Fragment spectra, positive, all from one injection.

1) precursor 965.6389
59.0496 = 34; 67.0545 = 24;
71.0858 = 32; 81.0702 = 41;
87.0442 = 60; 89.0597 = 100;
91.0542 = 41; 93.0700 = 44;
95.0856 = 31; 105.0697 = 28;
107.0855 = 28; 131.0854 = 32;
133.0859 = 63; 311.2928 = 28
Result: Small ions: 131.0854 C10H11+, 107.0855 C8H11+, 105.0697 C8H9+, 95.0856 C7H11+, 93.0700 C7H9+, 91.0542 C7H7+, 89.0597 C4H9O2+, 87.0442 C4H7O2+, 81.0702 C6H9+, 71.0858 C5H11+, 67.0545 C5H7+, 59.0496 C3H7O+. Retention 8.3 min.

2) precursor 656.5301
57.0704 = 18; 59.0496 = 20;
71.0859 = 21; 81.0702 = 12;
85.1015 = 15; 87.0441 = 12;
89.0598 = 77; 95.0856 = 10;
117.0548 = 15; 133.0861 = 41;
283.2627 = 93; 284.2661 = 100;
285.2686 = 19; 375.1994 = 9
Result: Ion formula C34H74NO10+; adduct and structure open. Likely class: Organooxygen compounds. Confidence 0.98. Retention 8.3 min.
Fragment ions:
  m/z 283.2627 C18H35O2+
  m/z 117.0548 C5H9O3+
  m/z 95.0856 C7H11+
  m/z 87.0441 C4H7O2+
  m/z 85.1015 C6H13+
  m/z 81.0702 C6H9+
  m/z 71.0859 C5H11+
  m/z 59.0496 C3H7O+
  m/z 57.0704 C4H9+

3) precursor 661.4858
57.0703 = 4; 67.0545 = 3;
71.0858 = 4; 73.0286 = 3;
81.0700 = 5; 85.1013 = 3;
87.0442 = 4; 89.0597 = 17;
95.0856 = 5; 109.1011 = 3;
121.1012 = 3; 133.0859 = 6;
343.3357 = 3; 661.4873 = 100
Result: Tentatively CCCCCCCCCCCCCCCCOCCOCCOCCOCCOCCOCCOCCOCCOCCO or a related isomer (C34H70O10, [M+Na]+). Another ion of the same compound would help confirm this. Confidence 0.50. Retention 8.3 min.
Fragment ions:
  m/z 661.4873 precursor
  m/z 343.3357 C25H43+
  m/z 121.1012 C9H13+
  m/z 109.1011 C8H13+
  m/z 95.0856 C7H11+
  m/z 87.0442 C4H7O2+
  m/z 85.1013 C6H13+
  m/z 81.0700 C6H9+
  m/z 73.0286 C3H5O2+
  m/z 71.0858 C5H11+
  m/z 67.0545 C5H7+
  m/z 57.0703 C4H9+

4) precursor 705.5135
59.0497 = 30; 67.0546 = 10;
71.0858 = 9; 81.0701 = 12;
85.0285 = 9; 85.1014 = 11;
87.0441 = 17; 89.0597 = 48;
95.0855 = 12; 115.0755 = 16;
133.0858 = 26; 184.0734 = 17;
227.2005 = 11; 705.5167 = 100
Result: Ranked ion formulas (unconfirmed): C38H73O11+, score 0.75. If right, neutral C38H72O11, [M+H]+. Under C38H73O11+: main product ions: 227.2005 C14H27O2+, 115.0755 C6H11O2+, 95.0855 C7H11+, 87.0441 C4H7O2+, 85.1014 C6H13+, 85.0285 C4H5O2+, 81.0701 C6H9+, 71.0858 C5H11+, 67.0546 C5H7+, 59.0497 C3H7O+. Retention 8.3 min.

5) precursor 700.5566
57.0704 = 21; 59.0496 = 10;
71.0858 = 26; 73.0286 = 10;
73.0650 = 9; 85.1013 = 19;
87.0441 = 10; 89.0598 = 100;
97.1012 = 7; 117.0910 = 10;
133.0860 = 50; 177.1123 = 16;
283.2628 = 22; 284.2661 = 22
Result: Tentatively CCCCCCCCCCCCCCCCOCCOCCOCCOCCOCCOCCOCCOCCOCCOCCO or a related isomer (C36H74O11, [M+NH4]+). Confidence 0.51. Retention 8.3 min.
Ranked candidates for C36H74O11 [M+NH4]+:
  CCCCCCCCCCCCCCCCOCCOCCOCCOCCOCCOCCOCCOCCOCCOCCO, p=35%
  none of these, p=65%
Fragment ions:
  m/z 283.2628 C18H35O2+
  m/z 177.1123 C8H17O4+
  m/z 117.0910 C6H13O2+
  m/z 97.1012 C7H13+
  m/z 89.0598 C4H9O2+
  m/z 87.0441 C4H7O2+
  m/z 85.1013 C6H13+
  m/z 73.0650 C4H9O+
  m/z 73.0286 C3H5O2+
  m/z 71.0858 C5H11+
  m/z 59.0496 C3H7O+
  m/z 57.0704 C4H9+

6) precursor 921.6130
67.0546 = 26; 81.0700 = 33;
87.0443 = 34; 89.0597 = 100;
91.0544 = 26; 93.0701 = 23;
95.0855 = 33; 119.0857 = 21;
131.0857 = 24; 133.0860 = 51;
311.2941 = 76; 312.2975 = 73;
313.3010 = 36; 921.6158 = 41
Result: C46H90NaO16+; most likely C46H90O16 as [M+Na]+. No structure assigned. Another ion of the same compound would help confirm this. Confidence 0.89. Retention 8.4 min.
Fragment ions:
  m/z 921.6158 precursor
  m/z 311.2941 C20H39O2+
  m/z 131.0857 C10H11+
  m/z 119.0857 C9H11+
  m/z 95.0855 C7H11+
  m/z 93.0701 C7H9+
  m/z 91.0544 C7H7+
  m/z 89.0597 C4H9O2+
  m/z 87.0443 C4H7O2+
  m/z 81.0700 C6H9+
  m/z 67.0546 C5H7+

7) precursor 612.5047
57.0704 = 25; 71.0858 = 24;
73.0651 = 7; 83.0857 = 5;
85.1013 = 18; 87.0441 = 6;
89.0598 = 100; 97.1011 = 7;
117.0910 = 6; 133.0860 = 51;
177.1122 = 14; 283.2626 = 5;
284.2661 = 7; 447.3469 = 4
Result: Tentatively CCCCCCCCCCCCOCCOCCOCCOCCOCCOCCOCCOCCOCCCC or a related isomer (C32H66O9, [M+NH4]+). Likely class: Organooxygen compounds. Confidence 0.63. Retention 8.3 min.
Ranked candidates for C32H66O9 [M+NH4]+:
  CCCCCCCCCCCCOCCOCCOCCOCCOCCOCCOCCOCCOCCCC, p=63%
  CCCCCCCCCCCCCCCCOCCOCCOCCOCCOCCOCCOCCOCCO, p=4%
  none of these, p=33%
Fragment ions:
  m/z 283.2626 C18H35O2+
  m/z 117.0910 C6H13O2+
  m/z 97.1011 C7H13+
  m/z 87.0441 C4H7O2+
  m/z 85.1013 C6H13+
  m/z 83.0857 C6H11+
  m/z 73.0651 C4H9O+
  m/z 71.0858 C5H11+
  m/z 57.0704 C4H9+

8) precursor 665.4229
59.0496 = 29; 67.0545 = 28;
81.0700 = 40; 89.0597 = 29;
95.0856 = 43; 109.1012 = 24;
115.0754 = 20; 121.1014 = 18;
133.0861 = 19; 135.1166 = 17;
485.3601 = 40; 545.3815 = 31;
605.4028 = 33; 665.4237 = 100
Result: Best ion formula, uncertain: C35H62NaO10+. Confidence 0.77. Retention 8.4 min.
Fragment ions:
  m/z 665.4237 precursor
  m/z 605.4028 C33H58NaO8+ (loss of C2H4O2)
  m/z 485.3601 C29H50NaO4+
  m/z 135.1166 C10H15+
  m/z 121.1014 C9H13+
  m/z 115.0754 C6H11O2+
  m/z 109.1012 C8H13+
  m/z 95.0856 C7H11+
  m/z 81.0700 C6H9+
  m/z 67.0545 C5H7+
  m/z 59.0496 C3H7O+

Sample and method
Source: Homo sapiens
Instrument: Q Exactive
Study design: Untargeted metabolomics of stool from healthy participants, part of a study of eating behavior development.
Material: stool
Method: C18 RP-UHPLC, Q Exactive, positive mode
Extract: ethanol-water (9:1)
Clinical group: healthy
Dataset: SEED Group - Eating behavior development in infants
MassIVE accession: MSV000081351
